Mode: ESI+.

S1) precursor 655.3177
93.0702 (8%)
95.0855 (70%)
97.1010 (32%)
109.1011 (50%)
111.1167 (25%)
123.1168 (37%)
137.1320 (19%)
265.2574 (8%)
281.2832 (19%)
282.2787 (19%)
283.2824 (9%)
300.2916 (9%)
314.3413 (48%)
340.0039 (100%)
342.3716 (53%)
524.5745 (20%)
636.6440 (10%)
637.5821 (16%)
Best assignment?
By mass alone: 137.1320 C10H17+, 123.1168 C9H15+, 111.1167 C8H15+, 109.1011 C8H13+, 97.1010 C7H13+, 95.0855 C7H11+, 93.0702 C7H9+. Formula: undetermined. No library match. tR 56.2 min.

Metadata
Organism or sample type: Homo sapiens
MS platform: LTQ Orbitrap Velos
Run details: method: lipidomics, positive mode, LC-MS/MS, LTQ Orbitrap Velos; time: 48 h; extract: MPLEx chloroform/methanol, lipid phase; material: primary human airway epithelial cells; treatment: mock infection
Data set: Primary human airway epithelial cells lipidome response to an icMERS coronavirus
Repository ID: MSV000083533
